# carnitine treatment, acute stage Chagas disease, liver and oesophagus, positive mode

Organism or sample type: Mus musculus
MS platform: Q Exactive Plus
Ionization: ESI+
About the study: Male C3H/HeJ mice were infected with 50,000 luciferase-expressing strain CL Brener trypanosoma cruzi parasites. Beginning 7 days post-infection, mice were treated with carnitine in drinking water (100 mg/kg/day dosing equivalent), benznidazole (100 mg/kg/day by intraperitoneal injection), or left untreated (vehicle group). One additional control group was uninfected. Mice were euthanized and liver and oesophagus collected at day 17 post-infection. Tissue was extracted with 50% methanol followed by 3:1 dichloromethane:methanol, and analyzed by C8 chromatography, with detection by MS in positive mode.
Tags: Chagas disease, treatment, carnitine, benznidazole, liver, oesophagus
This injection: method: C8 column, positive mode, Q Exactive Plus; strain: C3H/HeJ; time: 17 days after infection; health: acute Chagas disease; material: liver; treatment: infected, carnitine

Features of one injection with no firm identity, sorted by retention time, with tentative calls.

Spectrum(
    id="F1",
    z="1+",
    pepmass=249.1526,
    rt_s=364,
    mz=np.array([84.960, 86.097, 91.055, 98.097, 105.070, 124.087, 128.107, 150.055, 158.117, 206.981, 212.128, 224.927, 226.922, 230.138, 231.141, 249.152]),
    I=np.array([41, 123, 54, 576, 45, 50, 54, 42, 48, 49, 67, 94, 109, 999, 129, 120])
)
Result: No formula scored well. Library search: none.

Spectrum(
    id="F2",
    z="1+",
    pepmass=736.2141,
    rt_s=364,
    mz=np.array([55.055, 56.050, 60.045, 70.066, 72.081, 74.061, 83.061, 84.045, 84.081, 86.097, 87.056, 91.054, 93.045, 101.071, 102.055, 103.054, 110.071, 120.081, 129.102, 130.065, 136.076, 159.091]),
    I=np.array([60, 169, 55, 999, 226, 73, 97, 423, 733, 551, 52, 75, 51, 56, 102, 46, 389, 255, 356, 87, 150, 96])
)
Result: Small ions: 159.091 C10H11N2+, 130.065 C9H8N+, 120.081 C8H10N+, 102.055 C4H8NO2+, 101.071 C4H9N2O+, 93.045 C5H5N2+, 91.054 C7H7+, 87.056 C3H7N2O+, 86.097 C5H12N+, 84.081 C5H10N+, 84.045 C4H6NO+, 83.061 C4H7N2+, 74.061 C3H8NO+, 72.081 C4H10N+, 70.066 C4H8N+, 60.045 C2H6NO+, 56.050 C3H6N+, 55.055 C4H7+. No formula scored well. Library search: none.

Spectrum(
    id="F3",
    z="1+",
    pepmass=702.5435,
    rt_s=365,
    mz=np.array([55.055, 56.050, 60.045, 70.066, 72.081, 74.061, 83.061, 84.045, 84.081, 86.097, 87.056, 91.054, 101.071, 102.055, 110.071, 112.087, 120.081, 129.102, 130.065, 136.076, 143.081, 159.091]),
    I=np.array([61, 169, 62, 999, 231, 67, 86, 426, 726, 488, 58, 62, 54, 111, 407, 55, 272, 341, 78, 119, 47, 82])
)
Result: Small ions: 159.091 C10H11N2+, 130.065 C9H8N+, 120.081 C8H10N+, 102.055 C4H8NO2+, 101.071 C4H9N2O+, 91.054 C7H7+, 87.056 C3H7N2O+, 86.097 C5H12N+, 84.081 C5H10N+, 84.045 C4H6NO+, 83.061 C4H7N2+, 74.061 C3H8NO+, 72.081 C4H10N+, 70.066 C4H8N+, 60.045 C2H6NO+, 56.050 C3H6N+, 55.055 C4H7+. No formula scored well. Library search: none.

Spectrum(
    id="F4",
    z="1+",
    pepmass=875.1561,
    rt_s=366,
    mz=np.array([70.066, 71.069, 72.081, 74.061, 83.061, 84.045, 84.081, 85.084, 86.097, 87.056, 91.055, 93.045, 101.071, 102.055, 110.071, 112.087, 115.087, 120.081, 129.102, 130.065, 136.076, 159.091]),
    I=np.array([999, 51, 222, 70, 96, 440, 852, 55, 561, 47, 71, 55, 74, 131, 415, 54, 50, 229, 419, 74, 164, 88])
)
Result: Small ions: 159.091 C10H11N2+, 130.065 C9H8N+, 120.081 C8H10N+, 115.087 C5H11N2O+, 102.055 C4H8NO2+, 101.071 C4H9N2O+, 93.045 C5H5N2+, 91.055 C7H7+, 86.097 C5H12N+, 84.081 C5H10N+, 84.045 C4H6NO+, 83.061 C4H7N2+, 74.061 C3H8NO+, 72.081 C4H10N+, 70.066 C4H8N+. No formula scored well. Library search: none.

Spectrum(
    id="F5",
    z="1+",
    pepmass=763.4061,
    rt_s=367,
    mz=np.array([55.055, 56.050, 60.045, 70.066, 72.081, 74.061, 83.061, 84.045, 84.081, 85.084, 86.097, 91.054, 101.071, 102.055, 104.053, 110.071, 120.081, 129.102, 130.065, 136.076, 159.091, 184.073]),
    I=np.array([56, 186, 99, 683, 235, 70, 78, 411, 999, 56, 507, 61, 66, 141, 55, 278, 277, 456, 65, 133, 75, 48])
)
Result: Small ions: 159.091 C10H11N2+, 130.065 C9H8N+, 120.081 C8H10N+, 102.055 C4H8NO2+, 101.071 C4H9N2O+, 91.054 C7H7+, 86.097 C5H12N+, 84.081 C5H10N+, 84.045 C4H6NO+, 83.061 C4H7N2+, 74.061 C3H8NO+, 72.081 C4H10N+, 70.066 C4H8N+, 60.045 C2H6NO+, 56.050 C3H6N+, 55.055 C4H7+. No formula scored well. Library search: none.

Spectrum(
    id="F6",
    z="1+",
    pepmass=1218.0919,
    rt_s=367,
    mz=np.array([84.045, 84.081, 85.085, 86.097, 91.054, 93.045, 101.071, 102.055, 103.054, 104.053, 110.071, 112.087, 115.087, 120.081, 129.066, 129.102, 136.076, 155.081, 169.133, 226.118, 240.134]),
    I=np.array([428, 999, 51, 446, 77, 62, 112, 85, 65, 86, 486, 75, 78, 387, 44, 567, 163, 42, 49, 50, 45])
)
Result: Small ions: 120.081 C8H10N+, 115.087 C5H11N2O+, 103.054 C8H7+, 102.055 C4H8NO2+, 101.071 C4H9N2O+, 93.045 C5H5N2+, 91.054 C7H7+, 86.097 C5H12N+, 84.081 C5H10N+, 84.045 C4H6NO+. No formula scored well. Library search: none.

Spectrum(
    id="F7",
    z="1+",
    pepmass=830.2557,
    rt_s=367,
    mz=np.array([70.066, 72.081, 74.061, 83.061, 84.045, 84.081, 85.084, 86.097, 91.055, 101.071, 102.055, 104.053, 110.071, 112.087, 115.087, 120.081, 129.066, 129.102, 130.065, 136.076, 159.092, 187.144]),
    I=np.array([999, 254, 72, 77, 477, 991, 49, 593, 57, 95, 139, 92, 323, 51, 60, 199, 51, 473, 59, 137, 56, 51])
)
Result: Small ions: 159.092 C10H11N2+, 130.065 C9H8N+, 129.066 C5H9N2O2+, 120.081 C8H10N+, 115.087 C5H11N2O+, 102.055 C4H8NO2+, 101.071 C4H9N2O+, 91.055 C7H7+, 86.097 C5H12N+, 84.081 C5H10N+, 84.045 C4H6NO+, 83.061 C4H7N2+, 74.061 C3H8NO+, 72.081 C4H10N+, 70.066 C4H8N+. No formula scored well. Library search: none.

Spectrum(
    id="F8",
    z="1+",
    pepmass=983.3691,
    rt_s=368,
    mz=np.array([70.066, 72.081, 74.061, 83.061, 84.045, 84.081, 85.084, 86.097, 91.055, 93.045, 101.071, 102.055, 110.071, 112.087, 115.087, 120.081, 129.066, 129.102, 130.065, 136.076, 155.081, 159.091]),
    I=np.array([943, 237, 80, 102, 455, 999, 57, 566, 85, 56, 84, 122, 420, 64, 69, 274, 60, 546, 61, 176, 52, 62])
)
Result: Small ions: 159.091 C10H11N2+, 130.065 C9H8N+, 129.066 C5H9N2O2+, 120.081 C8H10N+, 115.087 C5H11N2O+, 102.055 C4H8NO2+, 101.071 C4H9N2O+, 93.045 C5H5N2+, 91.055 C7H7+, 86.097 C5H12N+, 84.081 C5H10N+, 84.045 C4H6NO+, 83.061 C4H7N2+, 74.061 C3H8NO+, 72.081 C4H10N+, 70.066 C4H8N+. No formula scored well. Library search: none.

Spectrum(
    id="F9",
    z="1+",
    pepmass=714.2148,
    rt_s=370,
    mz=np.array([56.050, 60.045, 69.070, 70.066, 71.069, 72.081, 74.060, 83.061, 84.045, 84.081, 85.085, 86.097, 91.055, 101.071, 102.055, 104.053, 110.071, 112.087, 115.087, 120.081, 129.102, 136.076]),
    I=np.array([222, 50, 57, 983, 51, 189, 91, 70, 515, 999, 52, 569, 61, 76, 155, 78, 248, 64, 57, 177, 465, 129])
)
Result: Small ions: 120.081 C8H10N+, 115.087 C5H11N2O+, 102.055 C4H8NO2+, 101.071 C4H9N2O+, 91.055 C7H7+, 86.097 C5H12N+, 84.081 C5H10N+, 84.045 C4H6NO+, 83.061 C4H7N2+, 74.060 C3H8NO+, 72.081 C4H10N+, 70.066 C4H8N+, 69.070 C5H9+, 60.045 C2H6NO+, 56.050 C3H6N+. Tentative formulas, best first: C21H40N5O22+, score 0.24. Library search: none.

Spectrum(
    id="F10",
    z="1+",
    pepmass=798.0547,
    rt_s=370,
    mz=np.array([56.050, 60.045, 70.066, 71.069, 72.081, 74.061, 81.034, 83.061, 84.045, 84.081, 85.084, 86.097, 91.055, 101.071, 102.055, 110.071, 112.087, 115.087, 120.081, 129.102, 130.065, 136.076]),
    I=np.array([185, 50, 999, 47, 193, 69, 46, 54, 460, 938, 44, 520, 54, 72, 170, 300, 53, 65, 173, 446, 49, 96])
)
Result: Small ions: 120.081 C8H10N+, 115.087 C5H11N2O+, 102.055 C4H8NO2+, 101.071 C4H9N2O+, 91.055 C7H7+, 86.097 C5H12N+, 84.081 C5H10N+, 84.045 C4H6NO+, 83.061 C4H7N2+, 74.061 C3H8NO+, 72.081 C4H10N+, 70.066 C4H8N+, 56.050 C3H6N+. No formula scored well. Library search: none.

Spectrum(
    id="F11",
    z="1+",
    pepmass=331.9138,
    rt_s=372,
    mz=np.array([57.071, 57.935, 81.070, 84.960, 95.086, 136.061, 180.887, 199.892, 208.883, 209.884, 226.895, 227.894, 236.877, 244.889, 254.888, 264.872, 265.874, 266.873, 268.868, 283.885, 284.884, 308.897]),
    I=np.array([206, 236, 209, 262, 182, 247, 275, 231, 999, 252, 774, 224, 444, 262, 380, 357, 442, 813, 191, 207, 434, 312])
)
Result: Likely inorganic or metal-containing ion.

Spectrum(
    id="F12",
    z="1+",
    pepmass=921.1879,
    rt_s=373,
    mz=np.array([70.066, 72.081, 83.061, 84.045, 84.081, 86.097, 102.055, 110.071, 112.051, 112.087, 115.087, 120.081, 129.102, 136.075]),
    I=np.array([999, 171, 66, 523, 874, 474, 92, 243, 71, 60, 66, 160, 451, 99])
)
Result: Small ions: 120.081 C8H10N+, 115.087 C5H11N2O+, 102.055 C4H8NO2+, 86.097 C5H12N+, 84.081 C5H10N+, 84.045 C4H6NO+, 83.061 C4H7N2+, 72.081 C4H10N+, 70.066 C4H8N+. No formula scored well. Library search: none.

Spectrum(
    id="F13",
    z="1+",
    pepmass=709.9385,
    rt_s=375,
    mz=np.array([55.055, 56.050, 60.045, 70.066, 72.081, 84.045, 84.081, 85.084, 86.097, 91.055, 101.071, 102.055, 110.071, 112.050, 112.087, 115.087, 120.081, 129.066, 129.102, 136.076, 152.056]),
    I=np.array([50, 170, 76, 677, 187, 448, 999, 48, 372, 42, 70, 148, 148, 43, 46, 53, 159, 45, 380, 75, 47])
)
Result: Small ions: 120.081 C8H10N+, 115.087 C5H11N2O+, 102.055 C4H8NO2+, 101.071 C4H9N2O+, 86.097 C5H12N+, 84.081 C5H10N+, 84.045 C4H6NO+, 72.081 C4H10N+, 70.066 C4H8N+, 60.045 C2H6NO+, 56.050 C3H6N+. No formula scored well. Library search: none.

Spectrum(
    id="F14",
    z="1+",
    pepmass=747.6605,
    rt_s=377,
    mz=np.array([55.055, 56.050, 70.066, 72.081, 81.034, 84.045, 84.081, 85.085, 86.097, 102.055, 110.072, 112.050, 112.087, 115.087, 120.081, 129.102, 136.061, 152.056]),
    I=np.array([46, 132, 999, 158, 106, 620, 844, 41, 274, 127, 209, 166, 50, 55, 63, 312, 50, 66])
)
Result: Small ions: 120.081 C8H10N+, 115.087 C5H11N2O+, 112.050 C4H6N3O+, 102.055 C4H8NO2+, 86.097 C5H12N+, 84.081 C5H10N+, 84.045 C4H6NO+, 81.034 C5H5O+, 72.081 C4H10N+, 70.066 C4H8N+, 56.050 C3H6N+. No formula scored well. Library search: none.

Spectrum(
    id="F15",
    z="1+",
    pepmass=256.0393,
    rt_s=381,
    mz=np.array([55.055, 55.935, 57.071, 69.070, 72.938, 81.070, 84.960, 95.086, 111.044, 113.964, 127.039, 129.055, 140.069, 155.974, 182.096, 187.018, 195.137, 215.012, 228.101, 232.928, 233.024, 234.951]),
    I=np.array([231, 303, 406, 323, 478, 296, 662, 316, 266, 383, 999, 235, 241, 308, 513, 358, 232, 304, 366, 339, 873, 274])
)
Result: Small ions: 81.070 C6H9+, 69.070 C5H9+, 55.055 C4H7+. No formula scored well. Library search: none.

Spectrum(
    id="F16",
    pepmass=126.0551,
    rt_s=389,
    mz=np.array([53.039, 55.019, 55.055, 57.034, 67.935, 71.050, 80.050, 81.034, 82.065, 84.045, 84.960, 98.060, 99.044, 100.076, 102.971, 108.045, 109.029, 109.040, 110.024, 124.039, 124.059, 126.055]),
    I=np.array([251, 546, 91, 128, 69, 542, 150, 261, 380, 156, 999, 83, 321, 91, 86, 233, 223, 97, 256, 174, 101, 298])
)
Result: Tentative composition C6H8NO2+.
Peaks:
  53.039 = C4H5+
  55.019 = C3H3O+
  55.055 = C4H7+
  57.034 = C3H5O+
  71.050 = C4H7O+
  80.050 = C5H6N+
  81.034 = C5H5O+
  82.065 = C5H8N+
  84.045 = C4H6NO+
  98.060 = C5H8NO+
  99.044 = C5H7O2+
  108.045 = C6H6NO+
  109.029 = C6H5O2+
  110.024 = C5H4NO2+
  126.055 = C6H8NO2+ precursor
